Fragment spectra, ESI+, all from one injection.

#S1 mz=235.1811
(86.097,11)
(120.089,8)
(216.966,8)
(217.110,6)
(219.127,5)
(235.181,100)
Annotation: Tentative composition C14H23N2O+. Elutes at 1.2 min.

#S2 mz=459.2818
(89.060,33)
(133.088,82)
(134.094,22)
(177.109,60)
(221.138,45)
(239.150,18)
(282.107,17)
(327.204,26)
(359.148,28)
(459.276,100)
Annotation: The ion is C20H43O11+. Much of the strong signal is not assigned to this ion. Elutes at 2.8 min.

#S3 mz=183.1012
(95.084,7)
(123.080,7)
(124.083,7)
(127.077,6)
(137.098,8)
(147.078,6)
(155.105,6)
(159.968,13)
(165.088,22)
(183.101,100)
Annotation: The ion is C10H15O3+. This scan alone may not settle the call. Elutes at 2.2 min.

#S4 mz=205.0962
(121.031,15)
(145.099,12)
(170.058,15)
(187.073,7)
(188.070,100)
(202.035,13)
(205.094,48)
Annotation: Likely formula C11H12N2O2 ([M+H]+, ion C11H13N2O2+). (p = 0.76). Elutes at 1.8 min.
Structure candidates for C11H12N2O2 [M+H]+, most likely first: 0.12 5-(1-aminoethyl)-8-hydroxy-1H-quinolin-2-one, CC(N)c1ccc(O)c2[nH]c(=O)ccc12 | 0.88 none of these
Fragment ions: 188.070 = C11H10NO2+ loss of NH3

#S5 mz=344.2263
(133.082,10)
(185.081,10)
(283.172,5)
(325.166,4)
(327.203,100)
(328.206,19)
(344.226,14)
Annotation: Likely heptaethylene glycol, OCCOCCOCCOCCOCCOCCOCCO (C14H30O8, [M+NH4]+). Likely class: Organooxygen compounds. This scan alone may not settle the call. (p = 0.87). Elutes at 2.5 min.
Structure candidates for C14H30O8 [M+NH4]+, most likely first: 0.87 heptaethylene glycol, OCCOCCOCCOCCOCCOCCOCCO | 0.13 none of these
Fragment ions: 185.081 = C9H13O4+ | 327.203 = C14H31O8+ loss of NH3 | 344.226 = C14H34NO8+ precursor

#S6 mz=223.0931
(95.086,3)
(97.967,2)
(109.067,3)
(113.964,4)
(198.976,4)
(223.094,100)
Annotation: Tentative composition C10H16NaO4+. This scan alone may not settle the call. Elutes at 2.2 min.

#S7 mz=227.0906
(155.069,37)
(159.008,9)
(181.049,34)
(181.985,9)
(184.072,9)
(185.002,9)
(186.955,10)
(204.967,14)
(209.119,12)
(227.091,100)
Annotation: The ion is C11H15O5+. Elutes at 2.6 min.

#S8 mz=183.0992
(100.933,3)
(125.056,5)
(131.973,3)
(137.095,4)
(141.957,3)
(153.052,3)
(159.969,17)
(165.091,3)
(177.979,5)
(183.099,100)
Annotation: Tentative composition C6H11N6O+. This scan alone may not settle the call. Elutes at 1.7 min.

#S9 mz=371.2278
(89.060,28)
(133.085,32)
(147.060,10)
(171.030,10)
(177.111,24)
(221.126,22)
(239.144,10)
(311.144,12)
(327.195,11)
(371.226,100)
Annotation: The ion is C16H35O9+. This scan alone may not settle the call. Elutes at 2.6 min.

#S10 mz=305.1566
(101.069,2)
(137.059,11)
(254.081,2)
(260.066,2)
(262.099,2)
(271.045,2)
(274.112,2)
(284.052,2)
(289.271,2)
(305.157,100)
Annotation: The ion is C12H26NaO7+. Another ion of the same compound would help confirm this. Elutes at 2.3 min.

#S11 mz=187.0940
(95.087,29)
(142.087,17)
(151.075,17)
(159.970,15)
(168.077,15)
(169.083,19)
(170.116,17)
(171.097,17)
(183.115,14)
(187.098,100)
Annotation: Precursor loses H2O to 169.083. Formula: undetermined. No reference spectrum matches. Elutes at 2.6 min.

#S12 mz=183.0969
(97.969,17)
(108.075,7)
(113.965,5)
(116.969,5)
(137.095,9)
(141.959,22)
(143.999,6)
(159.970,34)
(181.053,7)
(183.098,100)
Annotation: Reads as inorganic or metal-containing ion. (p = 0.80). Elutes at 1.5 min.

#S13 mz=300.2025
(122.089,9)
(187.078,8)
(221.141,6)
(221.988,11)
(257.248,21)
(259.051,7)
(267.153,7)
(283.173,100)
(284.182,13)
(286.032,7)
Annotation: Likely Hexaethylene glycol, OCCOCCOCCOCCOCCOCCO (C12H26O7, [M+NH4]+). This scan alone may not settle the call. (p = 0.77). Elutes at 2.3 min.
Structure candidates for C12H26O7 [M+NH4]+, most likely first: 0.77 Hexaethylene glycol, OCCOCCOCCOCCOCCOCCO | 0.23 none of these
Fragment ions: 283.173 = C12H27O7+ loss of NH3

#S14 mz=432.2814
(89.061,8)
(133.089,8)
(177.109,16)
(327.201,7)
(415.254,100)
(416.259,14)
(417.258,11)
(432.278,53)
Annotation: Precursor loses NH3 to 415.254. Small ions: 89.061 C4H9O2+. Formula: undetermined. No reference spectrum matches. Elutes at 2.7 min.

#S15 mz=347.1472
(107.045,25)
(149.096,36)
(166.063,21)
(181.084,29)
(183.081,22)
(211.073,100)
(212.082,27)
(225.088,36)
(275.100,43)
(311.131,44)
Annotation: Tentative composition C19H23O6+. This scan alone may not settle the call. Much of the strong signal is not assigned to this ion. Elutes at 2.7 min.

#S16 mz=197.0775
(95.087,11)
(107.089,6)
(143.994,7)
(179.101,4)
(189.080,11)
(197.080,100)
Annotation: Tentative composition C8H14NaO4+. This scan alone may not settle the call. Elutes at 2.8 min.

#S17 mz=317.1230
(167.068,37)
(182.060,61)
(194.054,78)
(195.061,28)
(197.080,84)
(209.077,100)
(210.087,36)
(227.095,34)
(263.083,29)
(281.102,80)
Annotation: Tentative composition C14H21O8+. This scan alone may not settle the call. Much of the strong signal is not assigned to this ion. Elutes at 2.4 min.

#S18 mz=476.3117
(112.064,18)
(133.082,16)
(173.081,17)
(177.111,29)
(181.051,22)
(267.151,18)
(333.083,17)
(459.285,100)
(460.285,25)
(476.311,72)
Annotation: Tentative composition C26H42N3O5+. (p = 0.61). Elutes at 2.8 min.
Fragment ions: 173.081 = C8H13O4+ | 181.051 = C12H7NO+• | 459.285 = C26H39N2O5+ loss of NH3 | 476.311 = C26H42N3O5+ precursor

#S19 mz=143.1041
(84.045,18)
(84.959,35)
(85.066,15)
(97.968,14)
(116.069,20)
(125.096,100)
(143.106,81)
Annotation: Formula: undetermined. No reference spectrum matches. Elutes at 1.7 min.

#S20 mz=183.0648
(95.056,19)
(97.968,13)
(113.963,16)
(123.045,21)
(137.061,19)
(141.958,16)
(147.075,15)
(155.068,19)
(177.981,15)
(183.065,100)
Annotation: Likely formula C9H10O4 ([M+H]+, ion C9H11O4+). Elutes at 2.7 min.

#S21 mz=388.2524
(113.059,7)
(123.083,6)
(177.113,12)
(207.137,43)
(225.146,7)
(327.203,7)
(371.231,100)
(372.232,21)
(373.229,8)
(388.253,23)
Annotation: The ion is C16H38NO9+. This scan alone may not settle the call. Elutes at 2.6 min.

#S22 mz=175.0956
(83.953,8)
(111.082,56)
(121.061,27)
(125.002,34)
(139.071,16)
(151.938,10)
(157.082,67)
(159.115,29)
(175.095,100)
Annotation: Likely formula C8H14O4 ([M+H]+, ion C8H15O4+). Elutes at 2.8 min.

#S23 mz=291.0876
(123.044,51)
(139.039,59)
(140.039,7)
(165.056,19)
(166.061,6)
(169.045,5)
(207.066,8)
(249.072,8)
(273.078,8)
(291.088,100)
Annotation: Likely epicatechin, Oc1cc(O)c2c(c1)OC(c1ccc(O)c(O)c1)C(O)C2 (C15H14O6, [M+H]+). Likely class: Flavonoids. (p = 0.80). Elutes at 2.3 min.
Structure candidates for C15H14O6 [M+H]+, most likely first: 0.80 epicatechin, Oc1cc(O)c2c(c1)OC(c1ccc(O)c(O)c1)C(O)C2 | 0.20 none of these
Fragment ions: 123.044 = C7H7O2+ | 139.039 = C7H7O3+ | 165.056 = C9H9O3+ | 207.066 = C11H11O4+ loss of C4H4O2 | 291.088 = C15H15O6+ precursor

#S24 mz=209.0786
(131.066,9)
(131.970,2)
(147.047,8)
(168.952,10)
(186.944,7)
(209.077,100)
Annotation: Tentative composition C9H14NaO4+. This scan alone may not settle the call. Elutes at 2.4 min.

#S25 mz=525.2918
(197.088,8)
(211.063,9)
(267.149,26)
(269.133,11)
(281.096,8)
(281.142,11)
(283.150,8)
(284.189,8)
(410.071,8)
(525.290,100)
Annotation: Tentative composition C22H46NaO12+. Another ion of the same compound would help confirm this. Elutes at 2.8 min.

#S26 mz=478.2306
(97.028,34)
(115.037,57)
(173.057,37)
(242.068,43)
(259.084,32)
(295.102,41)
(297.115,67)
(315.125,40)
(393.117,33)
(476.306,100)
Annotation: The ion is C21H36NO11+. This scan alone may not settle the call. Elutes at 2.7 min.

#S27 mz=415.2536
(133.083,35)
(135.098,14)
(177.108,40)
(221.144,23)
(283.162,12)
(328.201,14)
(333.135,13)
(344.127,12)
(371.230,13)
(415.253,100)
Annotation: The ion is C18H39O10+. Much of the strong signal is not assigned to this ion. Elutes at 2.7 min.

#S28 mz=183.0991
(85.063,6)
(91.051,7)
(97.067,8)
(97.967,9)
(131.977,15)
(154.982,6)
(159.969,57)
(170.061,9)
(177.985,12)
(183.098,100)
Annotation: Tentative composition C6H11N6O+. This scan alone may not settle the call. Elutes at 1.4 min.

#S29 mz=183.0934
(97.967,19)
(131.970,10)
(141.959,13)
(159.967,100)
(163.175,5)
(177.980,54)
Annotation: Reads as inorganic or metal-containing ion. (p = 0.80). Elutes at 1.5 min.

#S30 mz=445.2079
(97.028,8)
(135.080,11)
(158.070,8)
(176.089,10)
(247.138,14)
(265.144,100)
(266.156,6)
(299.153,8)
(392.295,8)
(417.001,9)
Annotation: Likely formula C21H32O10 ([M+H]+, ion C21H33O10+). (p = 0.87). Elutes at 2.6 min.
Structure candidates for C21H32O10 [M+H]+, most likely first: 0.32 dihydrophaseic acid 4-O-glucoside, CC(C=CC1(O)C2(C)COC1(C)CC(OC1OC(CO)C(O)C(O)C1O)C2)=CC(=O)O | 0.68 none of these
Fragment ions: 97.028 = C5H5O2+ | 135.080 = C9H11O+ | 265.144 = C15H21O4+

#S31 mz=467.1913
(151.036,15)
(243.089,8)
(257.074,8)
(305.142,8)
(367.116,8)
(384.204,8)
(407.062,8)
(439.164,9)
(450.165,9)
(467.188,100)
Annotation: Tentative composition C21H32NaO10+. Another ion of the same compound would help confirm this. Elutes at 2.7 min.

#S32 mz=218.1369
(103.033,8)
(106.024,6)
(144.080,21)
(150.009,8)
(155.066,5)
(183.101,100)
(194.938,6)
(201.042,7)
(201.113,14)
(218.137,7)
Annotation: Likely formula C10H16O4 ([M+NH4]+, ion C10H20NO4+). This scan alone may not settle the call. (p = 0.86). Elutes at 2.2 min.
Structure candidates for C10H16O4 [M+NH4]+, most likely first: 0.26 6,9-dioxo-decanoic acid, CC(=O)CCC(=O)CCCCC(=O)O | 0.04 2-[1-(carboxymethyl)cyclohexyl]acetic acid, O=C(O)CC1(CC(=O)O)CCCCC1 | 0.70 none of these
Fragment ions: 183.101 = C10H15O3+ loss of H2O + NH3 | 201.113 = C10H17O4+ loss of NH3 | 218.137 = C10H20NO4+ precursor

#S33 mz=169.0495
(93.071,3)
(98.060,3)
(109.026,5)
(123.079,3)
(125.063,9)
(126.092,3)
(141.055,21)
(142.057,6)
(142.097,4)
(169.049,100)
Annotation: Likely formula C8H8O4 ([M+H]+, ion C8H9O4+). Elutes at 2.3 min.

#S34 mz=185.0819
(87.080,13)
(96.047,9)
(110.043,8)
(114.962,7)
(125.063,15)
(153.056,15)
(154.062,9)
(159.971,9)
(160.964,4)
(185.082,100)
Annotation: The ion is C9H13O4+. This scan alone may not settle the call. Elutes at 2.4 min.

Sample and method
Organism: Homo sapiens
Instrument: maXis
Preparation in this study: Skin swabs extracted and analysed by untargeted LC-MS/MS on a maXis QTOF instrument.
Material: skin swab
Clinical group: healthy
Data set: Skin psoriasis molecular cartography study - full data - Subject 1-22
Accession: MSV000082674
